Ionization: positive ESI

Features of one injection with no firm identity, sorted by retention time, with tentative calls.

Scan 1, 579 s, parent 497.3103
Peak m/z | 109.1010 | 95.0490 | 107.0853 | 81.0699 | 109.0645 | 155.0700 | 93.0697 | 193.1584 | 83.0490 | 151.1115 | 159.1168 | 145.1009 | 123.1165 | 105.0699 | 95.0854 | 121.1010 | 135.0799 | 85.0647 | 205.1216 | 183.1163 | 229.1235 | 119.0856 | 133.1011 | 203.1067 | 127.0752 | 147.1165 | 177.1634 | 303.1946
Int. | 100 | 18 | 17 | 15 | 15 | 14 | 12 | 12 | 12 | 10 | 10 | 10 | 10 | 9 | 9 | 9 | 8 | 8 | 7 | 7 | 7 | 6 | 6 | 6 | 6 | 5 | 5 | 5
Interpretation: Likely formula C27H44O8 ([M+H]+, ion C27H45O8+). Estimated probability 0.84.
Annotated peaks: 81.0699 C6H9+; 83.0490 C5H7O+; 85.0647 C5H9O+; 93.0697 C7H9+; 95.0490 C6H7O+; 95.0854 C7H11+; 105.0699 C8H9+; 107.0853 C8H11+; 109.0645 C7H9O+; 109.1010 C8H13+; 119.0856 C9H11+; 121.1010 C9H13+; 123.1165 C9H15+; 127.0752 C7H11O2+; 135.0799 C9H11O+; 147.1165 C11H15+; 151.1115 C10H15O+; 155.0700 C8H11O3+; 159.1168 C12H15+; 177.1634 C13H21+; 183.1163 C14H15+; 193.1584 C13H21O+; 203.1067 C13H15O2+; 205.1216 C13H17O2+; 303.1946 C19H27O3+

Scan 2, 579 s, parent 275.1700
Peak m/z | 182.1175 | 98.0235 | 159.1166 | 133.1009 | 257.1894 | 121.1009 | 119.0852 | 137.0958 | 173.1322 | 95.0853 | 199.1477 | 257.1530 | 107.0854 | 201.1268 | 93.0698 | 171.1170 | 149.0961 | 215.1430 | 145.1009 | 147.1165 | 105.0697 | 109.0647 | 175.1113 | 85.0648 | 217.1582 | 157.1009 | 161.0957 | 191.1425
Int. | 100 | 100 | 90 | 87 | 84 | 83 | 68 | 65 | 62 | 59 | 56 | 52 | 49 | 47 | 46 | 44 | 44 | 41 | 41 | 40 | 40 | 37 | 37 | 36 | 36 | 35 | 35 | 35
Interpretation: Small ions: 98.0235 C4H4NO2+.

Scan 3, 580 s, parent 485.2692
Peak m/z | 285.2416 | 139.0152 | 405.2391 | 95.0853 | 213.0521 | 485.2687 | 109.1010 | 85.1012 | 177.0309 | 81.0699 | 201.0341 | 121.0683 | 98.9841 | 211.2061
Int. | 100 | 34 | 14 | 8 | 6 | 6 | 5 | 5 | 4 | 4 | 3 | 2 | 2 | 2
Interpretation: Small ions: 109.1010 C8H13+, 95.0853 C7H11+.

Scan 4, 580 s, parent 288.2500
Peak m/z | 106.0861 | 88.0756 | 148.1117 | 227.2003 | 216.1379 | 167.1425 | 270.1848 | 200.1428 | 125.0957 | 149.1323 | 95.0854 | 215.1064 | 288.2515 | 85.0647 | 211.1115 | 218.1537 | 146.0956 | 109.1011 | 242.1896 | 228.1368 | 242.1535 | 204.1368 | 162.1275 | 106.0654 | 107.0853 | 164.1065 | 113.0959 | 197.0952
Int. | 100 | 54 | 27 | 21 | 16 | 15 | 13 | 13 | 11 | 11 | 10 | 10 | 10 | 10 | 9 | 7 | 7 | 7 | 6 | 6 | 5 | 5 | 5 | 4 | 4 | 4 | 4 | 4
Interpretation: Likely formula C16H33NO3 ([M+H]+, ion C16H34NO3+). Estimated probability 0.77.
Annotated peaks: 85.0647 C5H9O+; 88.0756 C4H10NO+; 95.0854 C7H11+; 106.0654 C7H8N+; 106.0861 C4H12NO2+; 107.0853 C8H11+; 109.1011 C8H13+; 125.0957 C8H13O+; 148.1117 C10H14N+; 149.1323 C11H17+; 227.2003 C14H27O2+ (loss of C2H7NO); 288.2515 C16H34NO3+ (precursor)

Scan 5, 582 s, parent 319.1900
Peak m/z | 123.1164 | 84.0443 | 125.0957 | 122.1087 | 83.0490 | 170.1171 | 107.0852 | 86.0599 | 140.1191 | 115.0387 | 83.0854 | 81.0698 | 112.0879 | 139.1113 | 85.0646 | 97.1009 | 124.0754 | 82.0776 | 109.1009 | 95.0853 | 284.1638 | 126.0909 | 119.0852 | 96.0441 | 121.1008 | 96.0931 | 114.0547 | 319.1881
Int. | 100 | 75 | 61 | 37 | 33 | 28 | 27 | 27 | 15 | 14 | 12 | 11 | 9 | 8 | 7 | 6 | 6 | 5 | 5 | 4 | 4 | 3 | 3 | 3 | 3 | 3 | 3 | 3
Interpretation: Ion formula C19H27O4+; adduct and structure open. A better scan would help confirm this. Estimated probability 0.97.
Annotated peaks: 81.0698 C6H9+; 83.0490 C5H7O+; 83.0854 C6H11+; 85.0646 C5H9O+; 95.0853 C7H11+; 97.1009 C7H13+; 107.0852 C8H11+; 109.1009 C8H13+; 115.0387 C5H7O3+; 123.1164 C9H15+; 125.0957 C8H13O+; 139.1113 C9H15O+; 319.1881 C19H27O4+ (precursor)

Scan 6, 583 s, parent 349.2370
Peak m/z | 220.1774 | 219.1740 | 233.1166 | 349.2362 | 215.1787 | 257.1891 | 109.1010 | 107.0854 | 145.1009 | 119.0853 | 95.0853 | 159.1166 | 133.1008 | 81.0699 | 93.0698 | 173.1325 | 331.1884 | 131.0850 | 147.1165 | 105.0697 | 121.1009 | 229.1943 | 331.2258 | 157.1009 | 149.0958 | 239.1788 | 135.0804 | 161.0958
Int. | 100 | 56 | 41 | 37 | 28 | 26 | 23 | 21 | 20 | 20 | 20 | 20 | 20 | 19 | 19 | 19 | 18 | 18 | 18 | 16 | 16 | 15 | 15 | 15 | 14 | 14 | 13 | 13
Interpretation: Likely formula C21H32O4 ([M+H]+, ion C21H33O4+). Estimated probability 0.83.
Annotated peaks: 81.0699 C6H9+; 93.0698 C7H9+; 95.0853 C7H11+; 105.0697 C8H9+; 107.0854 C8H11+; 109.1010 C8H13+; 119.0853 C9H11+; 121.1009 C9H13+; 131.0850 C10H11+; 135.0804 C9H11O+; 147.1165 C11H15+; 149.0958 C10H13O+; 157.1009 C12H13+; 159.1166 C12H15+; 161.0958 C11H13O+; 173.1325 C13H17+; 215.1787 C16H23+; 219.1740 C15H23O+; 229.1943 C17H25+; 233.1166 C14H17O3+; 239.1788 C18H23+; 257.1891 C18H25O+ (loss of C3H8O3); 331.2258 C21H31O3+ (loss of H2O); 349.2362 C21H33O4+ (precursor)

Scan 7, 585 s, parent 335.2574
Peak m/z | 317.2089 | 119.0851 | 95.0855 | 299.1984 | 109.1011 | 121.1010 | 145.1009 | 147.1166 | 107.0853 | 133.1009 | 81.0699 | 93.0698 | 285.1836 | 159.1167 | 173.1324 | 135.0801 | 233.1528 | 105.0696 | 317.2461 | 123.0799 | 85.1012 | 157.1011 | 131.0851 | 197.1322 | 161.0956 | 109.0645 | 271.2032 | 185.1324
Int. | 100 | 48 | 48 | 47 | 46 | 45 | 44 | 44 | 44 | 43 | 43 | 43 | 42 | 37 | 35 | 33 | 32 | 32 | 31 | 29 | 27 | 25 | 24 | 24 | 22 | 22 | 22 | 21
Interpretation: Ion formula C21H35O3+; adduct and structure open. Estimated probability 1.00.
Annotated peaks: 81.0699 C6H9+; 85.1012 C6H13+; 93.0698 C7H9+; 95.0855 C7H11+; 105.0696 C8H9+; 107.0853 C8H11+; 109.0645 C7H9O+; 109.1011 C8H13+; 119.0851 C9H11+; 121.1010 C9H13+; 123.0799 C8H11O+; 131.0851 C10H11+; 135.0801 C9H11O+; 147.1166 C11H15+; 157.1011 C12H13+; 159.1167 C12H15+; 161.0956 C11H13O+; 173.1324 C13H17+; 233.1528 C15H21O2+; 317.2461 C21H33O2+ (loss of H2O)

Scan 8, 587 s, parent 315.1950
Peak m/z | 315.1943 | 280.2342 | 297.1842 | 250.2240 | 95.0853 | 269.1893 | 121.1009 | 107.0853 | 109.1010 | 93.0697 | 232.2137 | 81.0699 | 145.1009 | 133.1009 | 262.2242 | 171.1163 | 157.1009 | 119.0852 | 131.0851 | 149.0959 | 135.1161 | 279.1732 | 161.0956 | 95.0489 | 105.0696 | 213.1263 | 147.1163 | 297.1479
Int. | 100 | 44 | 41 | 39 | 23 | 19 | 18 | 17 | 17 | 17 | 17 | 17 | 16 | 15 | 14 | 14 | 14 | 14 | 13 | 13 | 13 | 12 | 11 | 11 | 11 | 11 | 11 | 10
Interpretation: Ion formula C20H27O3+; adduct and structure open. Estimated probability 1.00.
Annotated peaks: 81.0699 C6H9+; 93.0697 C7H9+; 95.0489 C6H7O+; 95.0853 C7H11+; 105.0696 C8H9+; 107.0853 C8H11+; 109.1010 C8H13+; 119.0852 C9H11+; 121.1009 C9H13+; 131.0851 C10H11+; 135.1161 C10H15+; 147.1163 C11H15+; 149.0959 C10H13O+; 157.1009 C12H13+; 161.0956 C11H13O+; 171.1163 C13H15+; 213.1263 C15H17O+; 269.1893 C19H25O+ (loss of CH2O2); 279.1732 C20H23O+ (loss of 2 H2O); 297.1842 C20H25O2+ (loss of H2O); 315.1943 C20H27O3+ (precursor)
